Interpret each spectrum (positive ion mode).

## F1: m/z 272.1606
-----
#1 70.065/999 (C4H8N+)
#2 72.081/93 (C4H10N+)
#3 84.081/20
#4 126.066/54 (C5H8N3O+ loss of C7H14O3)
#5 169.133/276 (C9H17N2O+ loss of C3H5NO3)
#6 175.108/36
#7 197.128/195 (C10H17N2O2+ loss of C2H5NO2)
#8 272.160/150 (C12H22N3O4+ precursor)
-----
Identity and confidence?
[M+H]+ of C12H21N3O4; probably Pro-Val-Gly, CC(C)C(NC(=O)C1CCCN1)C(=O)NCC(=O)O or a near isomer. Estimated probability 0.80. Observed at 1.1 min.
Chance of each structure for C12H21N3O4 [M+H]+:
0.80 Pro-Val-Gly, CC(C)C(NC(=O)C1CCCN1)C(=O)NCC(=O)O
0.20 other

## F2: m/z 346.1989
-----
#1 55.055/67 (C4H7+)
#2 70.066/33
#3 72.081/999 (C4H10N+)
#4 84.045/30
#5 84.081/53 (C5H10N+)
#6 86.097/207 (C5H12N+)
#7 102.055/22
#8 148.061/97 (C5H10NO4+ loss of C10H18N2O2)
#9 171.150/299 (C9H19N2O+ loss of C6H9NO5)
#10 185.166/70 (C10H21N2O+ loss of C5H7NO5)
#11 199.145/246 (C10H19N2O2+ loss of C5H9NO4)
#12 213.161/46 (C11H21N2O2+ loss of C4H7NO4)
#13 247.129/50 (C10H19N2O5+ loss of C5H9NO)
-----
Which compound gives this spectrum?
[M+H]+ of C15H27N3O6; a weak lead is Val-Val-Glu, CC(C)C(N)C(=O)NC(C(=O)NC(CCC(=O)O)C(=O)O)C(C)C or something close to it. Estimated probability 0.52. Observed at 1.6 min.
Chance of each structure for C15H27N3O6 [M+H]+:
0.42 Val-Val-Glu, CC(C)C(N)C(=O)NC(C(=O)NC(CCC(=O)O)C(=O)O)C(C)C
0.03 Val-Glu-Val, CC(C)C(N)C(=O)NC(CCC(=O)O)C(=O)NC(C(=O)O)C(C)C
0.55 other

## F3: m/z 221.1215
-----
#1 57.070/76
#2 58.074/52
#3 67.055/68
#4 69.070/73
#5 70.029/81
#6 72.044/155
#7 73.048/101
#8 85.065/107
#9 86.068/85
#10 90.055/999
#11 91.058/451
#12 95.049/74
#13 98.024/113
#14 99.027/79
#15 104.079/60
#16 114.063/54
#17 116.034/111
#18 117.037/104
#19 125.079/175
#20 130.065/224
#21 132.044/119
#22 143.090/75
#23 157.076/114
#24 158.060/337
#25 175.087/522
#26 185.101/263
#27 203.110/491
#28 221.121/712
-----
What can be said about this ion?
Ion formula C9H18NO5+; adduct and structure open. What was isolated is the M+1 isotope of that ion. Observed at 1.7 min.

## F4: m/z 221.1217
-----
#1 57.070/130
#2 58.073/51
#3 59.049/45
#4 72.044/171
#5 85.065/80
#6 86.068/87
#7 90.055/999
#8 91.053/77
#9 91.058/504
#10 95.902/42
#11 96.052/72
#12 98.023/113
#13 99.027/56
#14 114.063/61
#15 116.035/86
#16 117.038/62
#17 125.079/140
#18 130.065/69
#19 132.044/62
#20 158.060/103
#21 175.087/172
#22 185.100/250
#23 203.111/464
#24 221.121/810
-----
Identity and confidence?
Ion formula C9H18NO5+; adduct and structure open. What was isolated is the M+1 isotope of that ion. Observed at 2.7 min.

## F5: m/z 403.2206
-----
#1 69.070/83 (C5H9+)
#2 70.065/712 (C4H8N+)
#3 72.081/779 (C4H10N+)
#4 74.060/79 (C3H8NO+)
#5 84.045/156 (C4H6NO+)
#6 84.081/169 (C5H10N+)
#7 86.097/999 (C5H12N+)
#8 102.055/201 (C4H8NO2+)
#9 110.072/75 (C5H8N3+)
#10 118.087/70 (C5H12NO2+)
#11 125.072/128 (C6H9N2O+)
#12 129.103/202 (C6H13N2O+)
#13 132.102/84 (C6H14NO2+)
#14 143.118/94 (C7H15N2O+)
#15 145.050/65 (C6H9O4+)
#16 155.082/59 (C7H11N2O2+)
#17 159.092/137 (C10H11N2+)
#18 171.113/62 (C8H15N2O2+)
#19 173.093/71 (C7H13N2O3+)
#20 201.088/127 (C8H13N2O4+)
#21 201.124/74 (C9H17N2O3+)
#22 202.108/87 (C9H16NO4+)
#23 203.140/116 (C9H19N2O3+)
#24 229.119/68 (C10H17N2O4+ loss of C7H14N2O3)
#25 233.113/104 (C9H17N2O5+ loss of C8H14N2O2)
#26 256.145/82 (C15H18N3O+ loss of C2H13NO6)
#27 284.139/128 (C16H18N3O2+ loss of CH13NO5)
#28 286.141/71 (C12H20N3O5+ loss of C5H11NO2)
-----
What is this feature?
C17H31N4O7+; most likely C17H30N4O7 as [M+H]+. No structure assigned. Estimated probability 0.89. Observed at 3.4 min.

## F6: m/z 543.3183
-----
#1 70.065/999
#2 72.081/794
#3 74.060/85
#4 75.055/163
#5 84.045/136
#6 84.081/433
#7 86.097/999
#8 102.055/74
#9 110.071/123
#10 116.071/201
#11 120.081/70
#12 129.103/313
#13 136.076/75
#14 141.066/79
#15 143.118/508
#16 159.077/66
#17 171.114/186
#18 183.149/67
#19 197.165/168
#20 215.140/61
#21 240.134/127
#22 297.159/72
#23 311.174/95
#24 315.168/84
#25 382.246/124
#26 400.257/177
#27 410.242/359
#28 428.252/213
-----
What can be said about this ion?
Fragments with one fitting formula: 159.077 C6H11N2O3+, 143.118 C7H15N2O+, 141.066 C6H9N2O2+, 136.076 C8H10NO+, 129.103 C6H13N2O+, 120.081 C8H10N+, 116.071 C5H10NO2+, 110.071 C5H8N3+, 102.055 C4H8NO2+, 86.097 C5H12N+, 84.081 C5H10N+, 84.045 C4H6NO+, 75.055 C2H7N2O+, 74.060 C3H8NO+, 72.081 C4H10N+, 70.065 C4H8N+. Often a marker: 86.097 (leucine or isoleucine immonium), 84.081 (lysine or pipecolate immonium), 70.065 (proline immonium); isomers are possible. No confident formula. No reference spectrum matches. Observed at 3.8 min.

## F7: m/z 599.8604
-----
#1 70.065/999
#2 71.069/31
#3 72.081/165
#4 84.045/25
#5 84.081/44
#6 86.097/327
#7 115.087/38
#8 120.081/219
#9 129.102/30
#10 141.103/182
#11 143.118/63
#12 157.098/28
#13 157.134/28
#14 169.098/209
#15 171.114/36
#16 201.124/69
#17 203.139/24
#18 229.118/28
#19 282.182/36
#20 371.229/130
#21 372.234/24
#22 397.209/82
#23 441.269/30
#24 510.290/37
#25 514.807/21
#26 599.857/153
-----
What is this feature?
Fragments with one fitting formula: 120.081 C8H10N+, 86.097 C5H12N+, 72.081 C4H10N+, 70.065 C4H8N+. Often a marker: 120.081 (phenylalanine immonium), 86.097 (leucine or isoleucine immonium), 70.065 (proline immonium); isomers are possible. No confident formula. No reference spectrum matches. Observed at 4.2 min.

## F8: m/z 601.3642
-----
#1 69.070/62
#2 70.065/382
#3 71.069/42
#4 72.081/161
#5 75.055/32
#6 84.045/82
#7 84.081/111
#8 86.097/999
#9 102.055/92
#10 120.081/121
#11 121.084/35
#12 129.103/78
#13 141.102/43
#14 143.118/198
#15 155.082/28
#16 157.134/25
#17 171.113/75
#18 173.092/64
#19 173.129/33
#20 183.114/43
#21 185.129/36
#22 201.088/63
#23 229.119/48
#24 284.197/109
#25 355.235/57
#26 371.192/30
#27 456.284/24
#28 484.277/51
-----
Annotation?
Fragments with one fitting formula: 173.092 C7H13N2O3+, 120.081 C8H10N+, 102.055 C4H8NO2+, 86.097 C5H12N+, 84.081 C5H10N+, 84.045 C4H6NO+, 72.081 C4H10N+, 70.065 C4H8N+, 69.070 C5H9+. Often a marker: 86.097 (leucine or isoleucine immonium), 70.065 (proline immonium); isomers are possible. No confident formula. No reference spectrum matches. Observed at 4.2 min.

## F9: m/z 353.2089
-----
#1 55.055/46 (C4H7+)
#2 67.054/26
#3 79.054/30
#4 81.070/38
#5 84.081/31
#6 93.045/57 (C5H5N2+)
#7 95.061/77 (C5H7N2+)
#8 95.086/49 (C7H11+)
#9 121.040/447 (C6H5N2O+)
#10 139.051/999 (C6H7N2O2+)
#11 201.860/20
#12 233.889/22
#13 335.197/61 (C18H27N2O4+ loss of H2O)
#14 353.208/747 (C18H29N2O5+ precursor)
-----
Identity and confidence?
Best ion formula, uncertain: C18H29N2O5+. Estimated probability 0.64. Observed at 4.3 min.

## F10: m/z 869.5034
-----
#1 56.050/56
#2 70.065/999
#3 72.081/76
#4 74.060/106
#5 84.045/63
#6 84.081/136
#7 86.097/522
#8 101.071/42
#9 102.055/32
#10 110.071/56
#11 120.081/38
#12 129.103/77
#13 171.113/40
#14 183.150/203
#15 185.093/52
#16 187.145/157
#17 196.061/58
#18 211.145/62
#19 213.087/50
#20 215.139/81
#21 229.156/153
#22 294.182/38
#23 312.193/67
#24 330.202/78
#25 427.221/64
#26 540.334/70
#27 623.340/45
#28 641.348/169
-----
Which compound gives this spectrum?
Fragments with one fitting formula: 129.103 C6H13N2O+, 110.071 C5H8N3+, 86.097 C5H12N+, 84.081 C5H10N+, 84.045 C4H6NO+, 74.060 C3H8NO+, 72.081 C4H10N+, 70.065 C4H8N+, 56.050 C3H6N+. Often a marker: 86.097 (leucine or isoleucine immonium), 70.065 (proline immonium); isomers are possible. No confident formula. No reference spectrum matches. Observed at 4.5 min.

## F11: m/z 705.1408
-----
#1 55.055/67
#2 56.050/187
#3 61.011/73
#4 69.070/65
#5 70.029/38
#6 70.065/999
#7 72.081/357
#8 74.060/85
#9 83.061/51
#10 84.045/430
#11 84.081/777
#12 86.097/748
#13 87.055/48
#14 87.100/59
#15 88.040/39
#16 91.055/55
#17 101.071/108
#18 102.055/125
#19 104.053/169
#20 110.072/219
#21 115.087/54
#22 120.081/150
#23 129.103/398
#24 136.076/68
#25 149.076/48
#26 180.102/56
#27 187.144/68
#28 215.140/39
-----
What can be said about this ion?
Fragments with one fitting formula: 136.076 C8H10NO+, 129.103 C6H13N2O+, 120.081 C8H10N+, 115.087 C5H11N2O+, 102.055 C4H8NO2+, 101.071 C4H9N2O+, 91.055 C7H7+, 86.097 C5H12N+, 84.081 C5H10N+, 84.045 C4H6NO+, 83.061 C4H7N2+, 74.060 C3H8NO+, 72.081 C4H10N+, 70.065 C4H8N+, 69.070 C5H9+, 56.050 C3H6N+, 55.055 C4H7+. Often a marker: 120.081 (phenylalanine immonium), 86.097 (leucine or isoleucine immonium), 84.081 (lysine or pipecolate immonium); isomers are possible. No confident formula. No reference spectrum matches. Observed at 4.6 min.

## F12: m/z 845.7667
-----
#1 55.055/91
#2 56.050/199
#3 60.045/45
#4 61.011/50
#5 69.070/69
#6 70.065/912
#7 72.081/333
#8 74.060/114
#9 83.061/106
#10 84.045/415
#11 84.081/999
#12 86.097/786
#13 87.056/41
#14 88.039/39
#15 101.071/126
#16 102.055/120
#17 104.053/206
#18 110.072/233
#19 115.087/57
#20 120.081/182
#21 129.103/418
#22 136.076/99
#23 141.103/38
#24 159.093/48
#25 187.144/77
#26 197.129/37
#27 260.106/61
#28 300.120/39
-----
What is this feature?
Fragments with one fitting formula: 136.076 C8H10NO+, 129.103 C6H13N2O+, 120.081 C8H10N+, 115.087 C5H11N2O+, 102.055 C4H8NO2+, 101.071 C4H9N2O+, 86.097 C5H12N+, 84.081 C5H10N+, 84.045 C4H6NO+, 83.061 C4H7N2+, 74.060 C3H8NO+, 72.081 C4H10N+, 70.065 C4H8N+, 69.070 C5H9+, 56.050 C3H6N+, 55.055 C4H7+. Often a marker: 120.081 (phenylalanine immonium), 86.097 (leucine or isoleucine immonium), 84.081 (lysine or pipecolate immonium); isomers are possible. No confident formula. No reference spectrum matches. Observed at 4.9 min.

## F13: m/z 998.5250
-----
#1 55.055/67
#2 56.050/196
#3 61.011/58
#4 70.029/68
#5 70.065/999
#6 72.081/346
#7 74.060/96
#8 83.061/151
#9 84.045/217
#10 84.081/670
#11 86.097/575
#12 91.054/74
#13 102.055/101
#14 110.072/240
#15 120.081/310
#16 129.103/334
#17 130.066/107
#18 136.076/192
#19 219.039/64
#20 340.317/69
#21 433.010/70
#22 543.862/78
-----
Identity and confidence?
Fragments with one fitting formula: 136.076 C8H10NO+, 130.066 C9H8N+, 129.103 C6H13N2O+, 120.081 C8H10N+, 110.072 C5H8N3+, 102.055 C4H8NO2+, 91.054 C7H7+, 86.097 C5H12N+, 84.081 C5H10N+, 84.045 C4H6NO+, 83.061 C4H7N2+, 74.060 C3H8NO+, 72.081 C4H10N+, 70.065 C4H8N+, 70.029 C3H4NO+, 56.050 C3H6N+, 55.055 C4H7+. Often a marker: 136.076 (tyrosine immonium), 120.081 (phenylalanine immonium), 110.072 (histidine immonium); isomers are possible. No confident formula. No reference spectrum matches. Observed at 4.9 min.

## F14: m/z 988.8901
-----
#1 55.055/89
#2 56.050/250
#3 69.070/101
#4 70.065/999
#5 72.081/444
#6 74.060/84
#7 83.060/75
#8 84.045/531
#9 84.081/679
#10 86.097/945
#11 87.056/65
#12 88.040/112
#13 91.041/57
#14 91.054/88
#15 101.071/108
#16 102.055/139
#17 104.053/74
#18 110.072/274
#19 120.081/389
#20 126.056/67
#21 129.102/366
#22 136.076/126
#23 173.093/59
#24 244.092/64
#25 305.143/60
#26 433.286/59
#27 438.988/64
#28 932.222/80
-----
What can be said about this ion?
Fragments with one fitting formula: 173.093 C7H13N2O3+, 136.076 C8H10NO+, 126.056 C6H8NO2+, 120.081 C8H10N+, 102.055 C4H8NO2+, 101.071 C4H9N2O+, 91.054 C7H7+, 88.040 C3H6NO2+, 87.056 C3H7N2O+, 86.097 C5H12N+, 84.081 C5H10N+, 84.045 C4H6NO+, 83.060 C4H7N2+, 74.060 C3H8NO+, 72.081 C4H10N+, 70.065 C4H8N+, 69.070 C5H9+, 56.050 C3H6N+, 55.055 C4H7+. Often a marker: 120.081 (phenylalanine immonium), 86.097 (leucine or isoleucine immonium), 84.081 (lysine or pipecolate immonium); isomers are possible. No confident formula. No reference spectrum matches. Observed at 5.2 min.

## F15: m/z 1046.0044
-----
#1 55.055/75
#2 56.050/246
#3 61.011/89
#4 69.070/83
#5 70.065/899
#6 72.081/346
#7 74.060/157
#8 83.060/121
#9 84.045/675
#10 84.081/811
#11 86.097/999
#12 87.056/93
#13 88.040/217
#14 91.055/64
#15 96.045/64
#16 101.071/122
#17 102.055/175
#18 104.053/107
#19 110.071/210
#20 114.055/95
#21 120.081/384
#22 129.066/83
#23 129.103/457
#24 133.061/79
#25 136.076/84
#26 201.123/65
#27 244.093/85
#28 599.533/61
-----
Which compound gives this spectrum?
Fragments with one fitting formula: 129.066 C5H9N2O2+, 120.081 C8H10N+, 114.055 C5H8NO2+, 110.071 C5H8N3+, 102.055 C4H8NO2+, 101.071 C4H9N2O+, 96.045 C5H6NO+, 91.055 C7H7+, 88.040 C3H6NO2+, 87.056 C3H7N2O+, 86.097 C5H12N+, 84.081 C5H10N+, 84.045 C4H6NO+, 83.060 C4H7N2+, 74.060 C3H8NO+, 72.081 C4H10N+, 70.065 C4H8N+, 69.070 C5H9+, 56.050 C3H6N+, 55.055 C4H7+. Often a marker: 120.081 (phenylalanine immonium), 110.071 (histidine immonium), 86.097 (leucine or isoleucine immonium); isomers are possible. No confident formula. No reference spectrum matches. Observed at 5.3 min.

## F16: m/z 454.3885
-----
#1 55.055/32
#2 57.034/53 (C3H5O+)
#3 57.070/249 (C4H9+)
#4 62.060/282 (C2H8NO+)
#5 67.055/39
#6 69.070/45 (C5H9+)
#7 71.086/176 (C5H11+)
#8 81.070/59 (C6H9+)
#9 83.086/57 (C6H11+)
#10 85.029/123 (C4H5O2+)
#11 85.101/101 (C6H13+)
#12 95.086/92 (C7H11+)
#13 97.101/27
#14 98.984/56
#15 109.101/49 (C8H13+)
#16 155.011/66
#17 216.064/30
#18 239.237/23
#19 282.280/113 (C18H36NO+ loss of C9H16O3)
#20 313.274/999 (C19H37O3+ loss of C8H15NO)
#21 393.240/69
#22 436.283/56
#23 454.390/63 (C27H52NO4+ precursor)
-----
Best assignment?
Best ion formula, uncertain: C27H52NO4+. A better scan would help confirm this. Estimated probability 0.87. Observed at 7.6 min.

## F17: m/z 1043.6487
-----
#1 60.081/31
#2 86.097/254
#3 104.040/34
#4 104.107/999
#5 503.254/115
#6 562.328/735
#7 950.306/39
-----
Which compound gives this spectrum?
Fragments with one fitting formula: 104.107 C5H14NO+, 86.097 C5H12N+. Often a marker: 104.107 (choline), 86.097 (leucine or isoleucine immonium); isomers are possible. No confident formula. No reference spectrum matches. Observed at 8.2 min.

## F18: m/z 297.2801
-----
#1 55.055/791 (C4H7+)
#2 57.070/671 (C4H9+)
#3 67.055/300 (C5H7+)
#4 69.070/999 (C5H9+)
#5 71.086/453 (C5H11+)
#6 79.054/268 (C6H7+)
#7 81.070/587 (C6H9+)
#8 83.086/786 (C6H11+)
#9 85.101/233 (C6H13+)
#10 93.070/485 (C7H9+)
#11 95.086/779 (C7H11+)
#12 97.065/315 (C6H9O+)
#13 97.101/547 (C7H13+)
#14 107.086/402 (C8H11+ loss of C11H26O2)
#15 109.101/322 (C8H13+ loss of C11H24O2)
#16 111.081/197 (C7H11O+ loss of C12H26O)
#17 111.117/237 (C8H15+ loss of C11H22O2)
#18 121.102/541 (C9H13+ loss of C10H24O2)
#19 123.117/264 (C9H15+ loss of C10H22O2)
#20 125.096/131 (C8H13O+ loss of C11H24O)
#21 135.117/428 (C10H15+ loss of C9H22O2)
#22 149.133/376 (C11H17+ loss of C8H20O2)
#23 153.127/145 (C10H17O+ loss of C9H20O)
#24 163.148/212 (C12H19+ loss of C7H18O2)
#25 177.164/144
#26 247.242/870 (C18H31+ loss of CH6O2)
#27 265.253/609 (C18H33O+ loss of CH4O)
#28 297.279/202 (C19H37O2+ precursor)
-----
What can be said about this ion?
Tentatively the lipid FA 18:1 methyl ester (C19H36O2, [M+H]+). Estimated probability 0.65. Observed at 8.7 min.

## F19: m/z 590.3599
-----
#1 60.081/28
#2 86.097/159 (C5H12N+)
#3 104.107/999 (C5H14NO+)
#4 531.286/221 (C25H49KO7P+ loss of C3H9N)
#5 590.357/156 (C28H58KNO7P+ precursor)
-----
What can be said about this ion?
Probably PC O-20:0, C28H58NO7P, as [M+K]+. This ion alone may not settle the call. Estimated probability 0.77. Observed at 8.8 min.

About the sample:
Species: Mus musculus
Acquired on: Q Exactive
Data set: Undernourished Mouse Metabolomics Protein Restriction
